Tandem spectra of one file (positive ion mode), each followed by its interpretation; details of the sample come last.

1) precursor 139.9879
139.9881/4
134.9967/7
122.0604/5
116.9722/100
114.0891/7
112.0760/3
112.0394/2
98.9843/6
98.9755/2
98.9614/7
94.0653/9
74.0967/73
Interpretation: Reads as inorganic or metal-containing ion. This scan alone may not settle the call. Observed at 9.1 min.

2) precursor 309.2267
291.1953/28
291.1586/11
251.1262/76
251.0898/54
249.1096/26
235.1339/10
221.1509/26
221.1151/27
202.1089/27
171.1165/9
163.1107/11
163.0742/10
149.0960/9 <C10H13O+>
147.0438/11
145.0501/31 <C6H9O4+>
137.0601/11 <C8H9O2+>
133.1014/9 <C10H13+>
125.0213/11
123.1169/33 <C9H15+>
123.0806/30 <C8H11O+>
123.0429/13
121.1013/11 <C9H13+>
121.0645/9 <C8H9O+>
119.0852/9 <C9H11+>
117.0913/100 <C6H13O2+>
109.1015/13 <C8H13+>
109.0650/24 <C7H9O+>
105.0702/13 <C8H9+>
97.1013/9 <C7H13+>
97.0651/12 <C6H9O+>
95.0857/45 <C7H11+>
95.0494/17 <C6H7O+>
93.0699/32 <C7H9+>
83.0497/9 <C5H7O+>
81.0701/57 <C6H9+>
79.0544/11 <C6H7+>
Interpretation: Best ion formula, uncertain: C15H33O6+. Observed at 9.2 min.

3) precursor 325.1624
325.1626/100 <C15H26NaO6+ precursor>
308.3315/10
307.1518/7 <C15H24NaO5+ (loss of H2O)>
307.1154/2
307.0827/3
269.1867/2
267.1195/2 <C12H20NaO5+ (loss of C3H6O)>
267.0847/2 <C11H16NaO6+ (loss of C4H10)>
265.1409/3 <C13H22NaO4+ (loss of C2H4O2)>
265.1075/1
251.0906/2
237.1110/3 <C11H18NaO4+ (loss of C4H8O2)>
202.1070/2
197.0786/5 <C8H14NaO4+>
193.0853/2
163.0738/3 <C8H12NaO2+>
163.0393/26 <C9H7O3+>
147.0444/3 <C9H7O2+>
145.0500/2 <C6H9O4+>
145.0293/2 <C9H5O2+>
139.0749/2 <C8H11O2+>
137.0584/2 <C6H10NaO2+>
135.0444/3 <C8H7O2+>
125.0217/2 <C4H6NaO3+>
123.0806/3 <C8H11O+>
123.0421/5 <C5H8NaO2+>
111.0804/2 <C7H11O+>
109.0650/1 <C7H9O+>
99.0443/2 <C5H7O2+>
97.0648/1 <C6H9O+>
95.0860/1 <C7H11+>
93.0699/1 <C7H9+>
91.0542/2 <C7H7+>
81.8912/1
81.0701/5 <C6H9+>
79.0545/3 <C6H7+>
Interpretation: Ion C15H26NaO6+, likely [M+Na]+ of C15H26O6; structure open. This scan alone may not settle the call. Observed at 9.2 min.

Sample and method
MS platform: Q Exactive
Method: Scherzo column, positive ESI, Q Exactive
Run type: blank
Dataset: Tomato Endophyte Positive Mode
